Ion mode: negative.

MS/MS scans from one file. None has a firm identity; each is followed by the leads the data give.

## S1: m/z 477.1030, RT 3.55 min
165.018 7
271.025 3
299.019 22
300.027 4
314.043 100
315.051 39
Mass differences fit C6H10O5 to 315.051. [M-H]- of C22H22O12; probably Rhamnetin 3-galactoside, COc1cc(O)c2c(=O)c(OC3OC(CO)C(O)C(O)C3O)c(-c3ccc(O)c(O)c3)oc2c1 or a near isomer.
Structure candidates for C22H22O12 [M-H]-, most likely first: Rhamnetin 3-galactoside, COc1cc(O)c2c(=O)c(OC3OC(CO)C(O)C(O)C3O)c(-c3ccc(O)c(O)c3)oc2c1, p=14% | Isorhamnetin-3-O-glucoside, COc1cc(-c2oc3cc(O)cc(O)c3c(=O)c2OC2OC(CO)C(O)C(O)C2O)ccc1O, p=8% | other, p=78%

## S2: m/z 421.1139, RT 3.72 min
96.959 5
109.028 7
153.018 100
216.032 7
Likely formula C20H22O10 ([M-H]-, ion C20H21O10-).

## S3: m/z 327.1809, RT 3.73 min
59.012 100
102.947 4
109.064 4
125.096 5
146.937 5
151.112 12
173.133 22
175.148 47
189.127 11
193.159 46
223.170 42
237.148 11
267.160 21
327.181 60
Mass differences fit C2H4O2 to 267.160. Peaks explained: 267.160 C15H23O4-, 223.170 C14H23O2-, 193.159 C13H21O-, 173.133 C13H17-. Ion formula C17H27O6-; adduct and structure open.

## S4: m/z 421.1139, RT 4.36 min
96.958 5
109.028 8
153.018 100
Likely formula C20H22O10 ([M-H]-, ion C20H21O10-).

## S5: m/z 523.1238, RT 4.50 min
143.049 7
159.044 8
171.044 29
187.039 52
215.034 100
Best ion formula, uncertain: C27H23O11-.
Structure candidates for C27H24O11 [M-H]-, most likely first: O=C(C=Cc1ccc(O)cc1)OCC1OC(Oc2cccc3cc4c(c(O)c23)C(=O)OC4)C(O)C(O)C1O, p=15% | other, p=85%

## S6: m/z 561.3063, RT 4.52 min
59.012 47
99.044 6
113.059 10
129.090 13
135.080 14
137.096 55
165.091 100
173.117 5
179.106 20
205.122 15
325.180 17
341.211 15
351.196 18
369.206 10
Fragments: 369.206 C23H29O4-, 351.196 C23H27O3-, 341.211 C22H29O3-, 325.180 C21H25O3-. Ion formula C31H45O9-; adduct and structure open.

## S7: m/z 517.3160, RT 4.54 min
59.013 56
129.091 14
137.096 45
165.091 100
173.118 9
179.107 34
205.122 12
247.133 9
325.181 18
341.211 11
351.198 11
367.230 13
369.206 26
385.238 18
Ion formula C30H45O7-; adduct and structure open.

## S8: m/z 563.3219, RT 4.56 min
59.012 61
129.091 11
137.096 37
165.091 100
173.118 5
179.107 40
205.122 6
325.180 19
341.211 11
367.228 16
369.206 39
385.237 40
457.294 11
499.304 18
Assigned ions: 367.228 C24H31O3-, 173.118 C9H17O3-, 165.091 C10H13O2-. Tentatively Cucurbitacin R, CC(C)(O)CCC(=O)C(C)(O)C1C(O)CC2(C)C3CC=C4C(CC(O)C(=O)C4(C)C)C3(C)C(=O)CC12C (C30H46O7, [M+HCOO]-).

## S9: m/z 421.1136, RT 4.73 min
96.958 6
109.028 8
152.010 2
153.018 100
Likely formula C20H22O10 ([M-H]-, ion C20H21O10-).

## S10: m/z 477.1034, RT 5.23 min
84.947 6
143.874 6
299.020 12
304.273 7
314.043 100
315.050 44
Mass differences fit C6H10O5 to 315.050. [M-H]- of C22H22O12; probably Rhamnetin 3-galactoside, COc1cc(O)c2c(=O)c(OC3OC(CO)C(O)C(O)C3O)c(-c3ccc(O)c(O)c3)oc2c1 or a near isomer. Class: Flavonoids.
Structure candidates for C22H22O12 [M-H]-, most likely first: Rhamnetin 3-galactoside, COc1cc(O)c2c(=O)c(OC3OC(CO)C(O)C(O)C3O)c(-c3ccc(O)c(O)c3)oc2c1, p=14% | Isorhamnetin-3-O-glucoside, COc1cc(-c2oc3cc(O)cc(O)c3c(=O)c2OC2OC(CO)C(O)C(O)C2O)ccc1O, p=8% | other, p=78%

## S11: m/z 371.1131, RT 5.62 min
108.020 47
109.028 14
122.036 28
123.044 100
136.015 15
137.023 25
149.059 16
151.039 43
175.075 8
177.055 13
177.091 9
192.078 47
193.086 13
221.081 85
Peaks explained: 221.081 C12H13O4-, 193.086 C11H13O3-, 177.091 C11H13O2-, 177.055 C10H9O3-. Likely formula C20H20O7 ([M-H]-, ion C20H19O7-).

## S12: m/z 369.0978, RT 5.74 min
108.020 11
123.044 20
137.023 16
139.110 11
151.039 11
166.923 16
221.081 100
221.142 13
Best ion formula, uncertain: C20H17O7-.

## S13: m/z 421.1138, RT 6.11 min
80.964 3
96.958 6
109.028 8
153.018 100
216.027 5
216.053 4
Likely formula C20H22O10 ([M-H]-, ion C20H21O10-).

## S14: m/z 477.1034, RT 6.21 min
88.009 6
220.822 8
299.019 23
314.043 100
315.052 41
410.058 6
Mass differences fit C6H10O5 to 315.052. [M-H]- of C22H22O12; probably Rhamnetin 3-galactoside, COc1cc(O)c2c(=O)c(OC3OC(CO)C(O)C(O)C3O)c(-c3ccc(O)c(O)c3)oc2c1 or a near isomer. Class: Flavonoids.
Structure candidates for C22H22O12 [M-H]-, most likely first: Rhamnetin 3-galactoside, COc1cc(O)c2c(=O)c(OC3OC(CO)C(O)C(O)C3O)c(-c3ccc(O)c(O)c3)oc2c1, p=14% | Isorhamnetin-3-O-glucoside, COc1cc(-c2oc3cc(O)cc(O)c3c(=O)c2OC2OC(CO)C(O)C(O)C2O)ccc1O, p=8% | other, p=78%

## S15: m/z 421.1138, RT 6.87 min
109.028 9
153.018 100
Likely formula C20H22O10 ([M-H]-, ion C20H21O10-).

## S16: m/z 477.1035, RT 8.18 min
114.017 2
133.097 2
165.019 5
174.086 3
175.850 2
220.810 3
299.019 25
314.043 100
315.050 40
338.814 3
[M-H]- of C22H22O12; probably Rhamnetin 3-galactoside, COc1cc(O)c2c(=O)c(OC3OC(CO)C(O)C(O)C3O)c(-c3ccc(O)c(O)c3)oc2c1 or a near isomer.
Structure candidates for C22H22O12 [M-H]-, most likely first: Rhamnetin 3-galactoside, COc1cc(O)c2c(=O)c(OC3OC(CO)C(O)C(O)C3O)c(-c3ccc(O)c(O)c3)oc2c1, p=14% | Isorhamnetin-3-O-glucoside, COc1cc(-c2oc3cc(O)cc(O)c3c(=O)c2OC2OC(CO)C(O)C(O)C2O)ccc1O, p=8% | other, p=78%

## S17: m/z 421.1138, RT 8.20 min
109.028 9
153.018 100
Likely formula C20H22O10 ([M-H]-, ion C20H21O10-).
